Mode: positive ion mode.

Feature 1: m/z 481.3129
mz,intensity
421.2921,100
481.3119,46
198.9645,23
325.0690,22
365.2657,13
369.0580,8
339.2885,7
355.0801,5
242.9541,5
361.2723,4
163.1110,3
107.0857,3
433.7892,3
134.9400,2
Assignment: [M+Na]+ of C25H46O7; a weak lead is CCCCCCCCCCCCCCCC(CC(=O)OC(CO)COC(C)=O)OC(C)=O or something close to it. A better scan would help confirm this. (p = 0.51). RT = 20.8 min.
Candidates for C25H46O7 [M+Na]+, with the chance of each: 15% CCCCCCCCCCCCCCCC(CC(=O)OC(CO)COC(C)=O)OC(C)=O | 85% not listed
Peak formulas, by exact mass: 481.3119 = C25H46NaO7+ precursor | 421.2921 = C23H42NaO5+ | 365.2657 = C20H38NaO4+ | 361.2723 = C23H37O3+ | 339.2885 = C21H39O3+

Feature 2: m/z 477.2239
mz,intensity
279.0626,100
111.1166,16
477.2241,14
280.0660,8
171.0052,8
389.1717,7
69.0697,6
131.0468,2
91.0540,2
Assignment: [M+Na]+ of C27H34O6; a weak lead is CC(C)C(=O)OCC(C)(C)C(OC(=O)c1ccccc1C(=O)OCc1ccccc1)C(C)C or something close to it. Class: Benzene and substituted derivatives. (p = 0.56). RT = 20.6 min.
Candidates for C27H34O6 [M+Na]+, with the chance of each: 56% CC(C)C(=O)OCC(C)(C)C(OC(=O)c1ccccc1C(=O)OCc1ccccc1)C(C)C | 8% CCCC(=O)OCC(C)(C)C(OC(=O)c1ccccc1C(=O)OCc1ccccc1)C(C)C | 3% CC(C)C(=O)OC(C(C)C)C(C)(C)COC(=O)c1ccccc1C(=O)OCc1ccccc1 (in silico) | 33% not listed
Peak formulas, by exact mass: 477.2241 = C27H34NaO6+ precursor | 389.1717 = C23H26NaO4+ | 279.0626 = C15H12NaO4+ | 111.1166 = C8H15+ | 69.0697 = C5H9+

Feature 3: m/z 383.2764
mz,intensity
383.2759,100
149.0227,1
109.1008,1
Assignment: The ion is C20H40NaO5+. Another ion of the same compound would help confirm this. RT = 20.7 min

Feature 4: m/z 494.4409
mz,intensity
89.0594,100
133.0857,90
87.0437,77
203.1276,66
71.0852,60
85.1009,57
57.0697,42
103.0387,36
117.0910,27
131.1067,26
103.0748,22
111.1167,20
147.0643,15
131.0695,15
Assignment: Ion formula probably C27H60NO6+. (p = 0.58). RT = 21.3 min.
Candidates for C27H56O6 [M+NH4]+, with the chance of each: 26% CCCCCCCCCCCCCCCCCOCCOCCOCCOCCOCCO | 74% not listed
Peak formulas, by exact mass: 203.1276 = C10H19O4+ | 147.0643 = C6H11O4+ | 131.1067 = C7H15O2+ | 131.0695 = C6H11O3+ | 117.0910 = C6H13O2+ | 111.1167 = C8H15+ | 103.0748 = C5H11O2+ | 103.0387 = C4H7O3+ | 87.0437 = C4H7O2+ | 85.1009 = C6H13+ | 71.0852 = C5H11+ | 57.0697 = C4H9+

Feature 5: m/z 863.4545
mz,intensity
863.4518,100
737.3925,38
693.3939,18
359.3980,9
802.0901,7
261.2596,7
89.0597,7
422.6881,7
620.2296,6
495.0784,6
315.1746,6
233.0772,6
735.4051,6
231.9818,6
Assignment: The ion is C47H68NaO13+. Another ion of the same compound would help confirm this. RT = 21.0 min

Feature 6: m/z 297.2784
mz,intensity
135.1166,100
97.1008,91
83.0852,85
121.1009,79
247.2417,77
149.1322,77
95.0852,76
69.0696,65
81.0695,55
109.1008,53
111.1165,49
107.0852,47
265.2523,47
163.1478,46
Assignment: Tentatively the lipid FA 18:1 methyl ester (C19H36O2, [M+H]+). (p = 0.64). RT = 20.8 min.
Peak formulas, by exact mass: 265.2523 = C18H33O+ | 247.2417 = C18H31+ | 163.1478 = C12H19+ | 149.1322 = C11H17+ | 135.1166 = C10H15+ | 121.1009 = C9H13+ | 111.1165 = C8H15+ | 109.1008 = C8H13+ | 107.0852 = C8H11+ | 97.1008 = C7H13+ | 95.0852 = C7H11+ | 83.0852 = C6H11+ | 81.0695 = C6H9+ | 69.0696 = C5H9+

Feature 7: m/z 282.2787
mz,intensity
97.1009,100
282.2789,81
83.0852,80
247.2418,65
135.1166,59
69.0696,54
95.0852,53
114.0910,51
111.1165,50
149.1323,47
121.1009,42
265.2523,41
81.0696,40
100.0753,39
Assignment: Tentatively the lipid FA 18:1 amide (C18H35NO, [M+H]+). (p = 0.52). RT = 20.6 min.
Peak formulas, by exact mass: 282.2789 = C18H36NO+ precursor | 265.2523 = C18H33O+ | 247.2418 = C18H31+ | 149.1323 = C11H17+ | 135.1166 = C10H15+ | 121.1009 = C9H13+ | 114.0910 = C6H12NO+ | 111.1165 = C8H15+ | 100.0753 = C5H10NO+ | 97.1009 = C7H13+ | 95.0852 = C7H11+ | 83.0852 = C6H11+ | 81.0696 = C6H9+ | 69.0696 = C5H9+

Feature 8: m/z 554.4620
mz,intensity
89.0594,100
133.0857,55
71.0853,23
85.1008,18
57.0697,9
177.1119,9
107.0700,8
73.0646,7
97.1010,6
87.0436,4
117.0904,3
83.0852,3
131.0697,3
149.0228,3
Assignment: [M+NH4]+ of C29H60O8; a weak lead is CCCCCCCCCCCCCCCOCCOCCOCCOCCOCCOCCOCCO or something close to it. Class: Organooxygen compounds. (p = 0.63). RT = 21.3 min.
Candidates for C29H60O8 [M+NH4]+, with the chance of each: 63% CCCCCCCCCCCCCCCOCCOCCOCCOCCOCCOCCOCCO | 37% not listed
Peak formulas, by exact mass: 107.0700 = C4H11O3+ | 97.1010 = C7H13+ | 85.1008 = C6H13+ | 73.0646 = C4H9O+ | 71.0853 = C5H11+ | 57.0697 = C4H9+

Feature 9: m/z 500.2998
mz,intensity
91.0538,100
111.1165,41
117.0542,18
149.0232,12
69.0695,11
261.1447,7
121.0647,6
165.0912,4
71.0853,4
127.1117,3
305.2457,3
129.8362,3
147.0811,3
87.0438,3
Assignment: Ion formula probably C29H42NO6+. (p = 0.57). RT = 20.6 min.
Peak formulas, by exact mass: 149.0232 = C8H5O3+ | 121.0647 = C8H9O+ | 117.0542 = C5H9O3+ | 111.1165 = C8H15+ | 91.0538 = C7H7+ | 69.0695 = C5H9+

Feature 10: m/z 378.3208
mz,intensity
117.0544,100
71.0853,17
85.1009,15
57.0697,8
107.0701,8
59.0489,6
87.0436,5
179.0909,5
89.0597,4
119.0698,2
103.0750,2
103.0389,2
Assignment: [M+NH4]+ of C20H40O5; a weak lead is methyl 2-[2-(2-tridecoxyethoxy)ethoxy]acetate, CCCCCCCCCCCCCOCCOCCOCC(=O)OC or something close to it. (p = 0.52). RT = 20.8 min.
Candidates for C20H40O5 [M+NH4]+, with the chance of each: 52% methyl 2-[2-(2-tridecoxyethoxy)ethoxy]acetate, CCCCCCCCCCCCCOCCOCCOCC(=O)OC | 48% not listed
Peak formulas, by exact mass: 179.0909 = C7H15O5+ | 117.0544 = C5H9O3+ | 107.0701 = C4H11O3+ | 87.0436 = C4H7O2+ | 85.1009 = C6H13+ | 71.0853 = C5H11+ | 59.0489 = C3H7O+ | 57.0697 = C4H9+

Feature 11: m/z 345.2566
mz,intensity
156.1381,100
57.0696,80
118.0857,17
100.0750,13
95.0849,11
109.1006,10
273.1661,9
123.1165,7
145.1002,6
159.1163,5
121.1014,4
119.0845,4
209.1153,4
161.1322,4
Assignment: Low-mass fragments fit 156.1381 C9H18NO+, 123.1165 C9H15+, 118.0857 C5H12NO2+, 109.1006 C8H13+, 95.0849 C7H11+, 57.0696 C4H9+. RT = 20.5 min

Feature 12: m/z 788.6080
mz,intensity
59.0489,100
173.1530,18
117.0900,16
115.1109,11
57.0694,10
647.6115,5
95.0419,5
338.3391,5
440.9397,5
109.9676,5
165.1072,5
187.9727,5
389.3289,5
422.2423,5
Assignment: Likely formula C40H82O13 ([M+NH4]+, ion C40H86NO13+). (p = 0.83). RT = 20.8 min.
Candidates for C40H82O13 [M+NH4]+, with the chance of each: 40% CCCCOCC(C)OCC(C)OCC(C)OCC(C)OCC(C)OCC(C)OCC(C)OCC(C)OCC(C)OCC(C)OCC(C)OCC(C)O | 26% CCCCOC(C)COC(C)COC(C)COC(C)COC(C)COC(C)COC(C)COC(C)COC(C)COC(C)COC(C)COC(C)CO | 34% not listed
Peak formulas, by exact mass: 173.1530 = C10H21O2+ | 117.0900 = C6H13O2+ | 115.1109 = C7H15O+ | 59.0489 = C3H7O+ | 57.0694 = C4H9+

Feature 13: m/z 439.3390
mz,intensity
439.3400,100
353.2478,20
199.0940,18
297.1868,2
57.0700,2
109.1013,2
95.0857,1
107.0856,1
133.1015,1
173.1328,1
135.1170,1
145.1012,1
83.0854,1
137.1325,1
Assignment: Low-mass fragments fit 145.1012 C11H13+, 135.1170 C10H15+, 109.1013 C8H13+, 107.0856 C8H11+, 95.0857 C7H11+, 57.0700 C4H9+. RT = 21.1 min

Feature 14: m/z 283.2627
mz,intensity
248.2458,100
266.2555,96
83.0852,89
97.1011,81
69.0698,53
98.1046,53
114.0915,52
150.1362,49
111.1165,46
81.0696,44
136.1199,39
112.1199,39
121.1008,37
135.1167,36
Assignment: Likely formula C18H34O2 ([M+H]+, ion C18H35O2+). RT = 20.6 min

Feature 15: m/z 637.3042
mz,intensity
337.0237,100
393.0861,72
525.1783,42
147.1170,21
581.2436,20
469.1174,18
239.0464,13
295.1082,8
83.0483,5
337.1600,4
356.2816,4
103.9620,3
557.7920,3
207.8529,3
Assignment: [M+H]+ of C33H50O8P2; best candidate, uncertain: CC(C)(C)c1ccc(OP2(=O)OCC3(CO2)COP(=O)(Oc2ccc(C(C)(C)C)cc2C(C)(C)C)OC3)c(C(C)(C)C)c1. (p = 0.63). RT = 20.9 min.
Candidates for C33H50O8P2 [M+H]+, with the chance of each: 63% CC(C)(C)c1ccc(OP2(=O)OCC3(CO2)COP(=O)(Oc2ccc(C(C)(C)C)cc2C(C)(C)C)OC3)c(C(C)(C)C)c1 | 37% not listed
Peak formulas, by exact mass: 525.1783 = C25H35O8P2+ | 469.1174 = C21H27O8P2+ | 393.0861 = C15H23O8P2+ | 337.0237 = C11H15O8P2+ | 295.1082 = C15H20O4P+ | 239.0464 = C11H12O4P+ | 147.1170 = C11H15+ | 83.0483 = C5H7O+

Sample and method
Source given for the study: environmental samples
Instrument: Q Exactive
Preparation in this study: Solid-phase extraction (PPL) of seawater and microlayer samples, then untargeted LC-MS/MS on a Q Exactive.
Material: filter
Extract: solid-phase extraction (PPL)
Setting: seaspray mesocosm
Data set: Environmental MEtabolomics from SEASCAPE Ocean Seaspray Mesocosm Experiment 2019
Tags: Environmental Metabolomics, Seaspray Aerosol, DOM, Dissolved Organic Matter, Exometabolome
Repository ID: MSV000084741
